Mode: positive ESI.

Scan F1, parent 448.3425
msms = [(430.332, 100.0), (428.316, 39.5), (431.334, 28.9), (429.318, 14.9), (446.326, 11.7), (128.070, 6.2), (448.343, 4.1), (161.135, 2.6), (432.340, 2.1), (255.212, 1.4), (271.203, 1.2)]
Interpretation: The ion is C27H46NO4+. A better scan would help confirm this. Retention 234 s.

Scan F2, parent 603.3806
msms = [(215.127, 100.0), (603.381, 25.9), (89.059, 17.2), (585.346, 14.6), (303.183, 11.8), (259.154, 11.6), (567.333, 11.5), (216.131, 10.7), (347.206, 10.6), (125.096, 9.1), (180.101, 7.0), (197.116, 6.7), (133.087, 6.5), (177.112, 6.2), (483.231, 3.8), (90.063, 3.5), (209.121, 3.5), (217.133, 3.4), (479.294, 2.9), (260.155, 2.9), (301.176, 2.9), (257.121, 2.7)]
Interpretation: Fragments with one fitting formula: 125.096 C8H13O+, 89.059 C4H9O2+. Commonly read as 89.059 (polyethylene glycol unit), though other structures fit. Retention 234 s.

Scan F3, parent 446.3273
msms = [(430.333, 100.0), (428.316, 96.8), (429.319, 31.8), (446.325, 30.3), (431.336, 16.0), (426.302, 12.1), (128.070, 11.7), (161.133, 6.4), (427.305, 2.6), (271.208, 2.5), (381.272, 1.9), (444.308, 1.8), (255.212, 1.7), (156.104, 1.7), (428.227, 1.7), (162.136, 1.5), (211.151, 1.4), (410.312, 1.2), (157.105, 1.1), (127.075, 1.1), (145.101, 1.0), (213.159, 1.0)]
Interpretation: Best ion formula, uncertain: C27H44NO4+. A better scan would help confirm this. Retention 233 s.

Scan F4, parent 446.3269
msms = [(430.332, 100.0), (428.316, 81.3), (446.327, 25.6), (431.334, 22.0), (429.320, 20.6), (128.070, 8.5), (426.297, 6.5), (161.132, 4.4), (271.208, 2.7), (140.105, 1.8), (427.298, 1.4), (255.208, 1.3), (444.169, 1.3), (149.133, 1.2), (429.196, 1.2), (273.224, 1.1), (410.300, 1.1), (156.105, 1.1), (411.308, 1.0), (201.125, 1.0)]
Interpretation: Best ion formula, uncertain: C27H44NO4+. A better scan would help confirm this. Retention 234 s.

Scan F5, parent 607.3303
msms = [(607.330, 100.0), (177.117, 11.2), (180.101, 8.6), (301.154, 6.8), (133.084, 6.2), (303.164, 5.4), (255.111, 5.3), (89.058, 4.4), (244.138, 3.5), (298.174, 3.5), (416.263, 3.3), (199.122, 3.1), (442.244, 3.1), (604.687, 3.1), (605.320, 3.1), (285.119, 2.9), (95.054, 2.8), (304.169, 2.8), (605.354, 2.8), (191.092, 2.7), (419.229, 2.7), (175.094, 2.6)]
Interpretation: Best ion formula, uncertain: C29H51O13+. A better scan would help confirm this. Retention 236 s.

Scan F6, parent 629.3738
msms = [(215.127, 100.0, "C11H19O4+"), (611.362, 52.2, "C29H55O13+"), (89.059, 38.8, "C4H9O2+"), (133.085, 32.8, "C6H13O3+"), (177.113, 29.0), (303.184, 23.7), (629.365, 23.7, "C29H57O14+ (precursor)"), (609.317, 21.3), (216.130, 18.7), (291.172, 18.0, "C21H23O+"), (259.150, 16.0), (197.116, 15.0, "C11H17O3+"), (301.155, 13.1), (613.380, 12.4), (479.290, 9.8), (627.345, 9.4), (180.103, 9.3), (507.199, 9.1), (612.363, 9.1), (241.143, 8.8, "C13H21O4+"), (221.138, 8.4, "C10H21O5+"), (450.690, 8.4)]
Interpretation: C29H57O14+; most likely C29H56O14 as [M+H]+. No structure assigned. A better scan would help confirm this. (p = 0.75). Retention 236 s.
Candidates for C29H56O14 [M+H]+, with the chance of each: C#CCOCCOCCOCCOCCOCCOCCOCCOCCOCCOCCOCCOCCOCCO 0.35 | not listed 0.65

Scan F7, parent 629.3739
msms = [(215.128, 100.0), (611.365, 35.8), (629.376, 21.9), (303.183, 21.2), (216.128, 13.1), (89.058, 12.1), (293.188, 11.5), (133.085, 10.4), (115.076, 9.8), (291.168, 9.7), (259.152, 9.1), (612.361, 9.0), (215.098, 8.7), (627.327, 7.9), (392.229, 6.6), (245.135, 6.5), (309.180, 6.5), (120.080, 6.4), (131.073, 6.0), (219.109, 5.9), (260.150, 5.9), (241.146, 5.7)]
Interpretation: Best ion formula, uncertain: C29H57O14+. A better scan would help confirm this. Retention 236 s.

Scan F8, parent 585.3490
msms = [(215.127, 100.0, "C11H19O4+"), (133.084, 58.3, "C6H13O3+"), (89.059, 54.8, "C4H9O2+"), (221.137, 43.3, "C10H21O5+"), (259.154, 28.3), (567.342, 27.6), (166.092, 18.8), (585.343, 18.6, "C27H53O13+ (precursor)"), (177.109, 18.3), (188.101, 13.3), (216.129, 12.9), (210.117, 12.8), (87.041, 12.0), (243.160, 10.7), (583.304, 9.8), (254.144, 9.7), (347.209, 9.7), (577.677, 9.7), (197.118, 9.2), (303.176, 8.9), (568.340, 8.9), (144.075, 8.6)]
Interpretation: Best ion formula, uncertain: C27H53O13+. A better scan would help confirm this. (p = 0.72). Retention 235 s.
Candidates for C27H52O13 [M+H]+, with the chance of each: C#CCOCCOCCOCCOCCOCCOCCOCCOCCOCCOCCOCCOCCO 0.31 | not listed 0.69

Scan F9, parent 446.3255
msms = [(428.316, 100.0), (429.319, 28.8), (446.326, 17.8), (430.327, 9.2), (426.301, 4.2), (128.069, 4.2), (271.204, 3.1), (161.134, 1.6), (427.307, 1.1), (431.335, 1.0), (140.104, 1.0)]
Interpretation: The ion is C27H44NO4+. Retention 239 s.

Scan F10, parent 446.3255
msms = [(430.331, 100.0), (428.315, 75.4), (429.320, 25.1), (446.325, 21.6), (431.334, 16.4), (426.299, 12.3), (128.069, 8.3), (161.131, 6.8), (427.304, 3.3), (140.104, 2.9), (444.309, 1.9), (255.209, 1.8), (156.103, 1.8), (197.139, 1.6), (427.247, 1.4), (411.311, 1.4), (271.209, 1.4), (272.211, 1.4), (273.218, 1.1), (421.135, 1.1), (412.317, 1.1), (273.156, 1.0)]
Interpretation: The ion is C27H44NO4+. Retention 232 s.

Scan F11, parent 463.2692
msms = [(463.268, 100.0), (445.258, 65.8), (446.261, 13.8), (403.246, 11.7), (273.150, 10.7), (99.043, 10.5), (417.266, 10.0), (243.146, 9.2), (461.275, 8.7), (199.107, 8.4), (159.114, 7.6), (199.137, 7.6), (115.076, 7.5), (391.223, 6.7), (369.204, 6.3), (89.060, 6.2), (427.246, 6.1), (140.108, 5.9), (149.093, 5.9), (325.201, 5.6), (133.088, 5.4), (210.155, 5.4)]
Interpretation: The ion is C26H39O7+. A better scan would help confirm this. Retention 239 s.

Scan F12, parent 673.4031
msms = [(215.128, 100.0, "C11H19O4+"), (655.391, 27.6), (89.060, 25.3, "C4H9O2+"), (673.407, 21.0), (175.098, 12.1), (347.220, 11.7, "C21H31O4+"), (656.396, 11.6), (259.152, 8.8, "C13H23O5+"), (133.084, 8.4), (373.230, 7.9), (81.033, 7.7, "C5H5O+"), (428.312, 7.1), (309.180, 6.5), (287.102, 6.2), (303.180, 6.1, "C15H27O6+"), (158.106, 5.8), (159.108, 5.8), (413.184, 5.3), (393.206, 5.2), (593.333, 5.2, "C25H53O15+"), (216.129, 5.1), (449.242, 5.1)]
Interpretation: Best ion formula, uncertain: C31H61O15+. A better scan would help confirm this. (p = 0.78). Retention 239 s.
Candidates for C31H60O15 [M+H]+, with the chance of each: C#CCOCCOCCOCCOCCOCCOCCOCCOCCOCCOCCOCCOCCOCCOCCO 0.10 | not listed 0.90

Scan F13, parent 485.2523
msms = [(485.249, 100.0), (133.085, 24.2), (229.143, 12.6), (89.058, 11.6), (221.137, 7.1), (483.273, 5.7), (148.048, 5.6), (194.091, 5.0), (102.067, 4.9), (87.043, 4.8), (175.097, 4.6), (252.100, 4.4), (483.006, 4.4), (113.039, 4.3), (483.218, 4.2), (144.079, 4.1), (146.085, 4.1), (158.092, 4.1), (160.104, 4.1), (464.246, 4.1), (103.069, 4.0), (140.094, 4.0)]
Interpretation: Best ion formula, uncertain: C26H38NaO7+. Another ion of the same compound would help confirm this. Retention 240 s.

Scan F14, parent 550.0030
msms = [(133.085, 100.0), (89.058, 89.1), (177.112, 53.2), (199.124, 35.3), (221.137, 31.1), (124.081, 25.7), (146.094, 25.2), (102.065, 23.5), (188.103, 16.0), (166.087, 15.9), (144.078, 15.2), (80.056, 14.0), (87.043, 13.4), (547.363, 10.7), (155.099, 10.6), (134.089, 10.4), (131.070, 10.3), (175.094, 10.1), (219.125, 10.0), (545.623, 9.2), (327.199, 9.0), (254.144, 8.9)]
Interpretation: Fragments with one fitting formula: 133.085 C6H13O3+, 102.065 C3H8N3O+, 89.058 C4H9O2+. Commonly read as 133.085 (polyethylene glycol unit), 89.058 (polyethylene glycol unit), though other structures fit. Retention 233 s.

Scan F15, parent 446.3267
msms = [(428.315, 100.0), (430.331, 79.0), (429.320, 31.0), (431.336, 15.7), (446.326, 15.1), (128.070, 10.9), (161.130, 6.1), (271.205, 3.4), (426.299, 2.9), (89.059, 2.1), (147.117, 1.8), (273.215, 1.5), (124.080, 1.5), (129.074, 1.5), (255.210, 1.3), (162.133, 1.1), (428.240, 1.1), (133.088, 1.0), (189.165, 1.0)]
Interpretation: The ion is C27H44NO4+. Retention 236 s.

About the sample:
Sample origin: Homo sapiens
Mass spectrometer: maXis impact HD
Method: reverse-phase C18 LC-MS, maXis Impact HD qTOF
Extract: 90% ethanol-water
Material: stool (fecal swab)
Data set: American Gut Phase 1 - Metabolomics
Keywords: human, stool, fecal, metabolome
Repository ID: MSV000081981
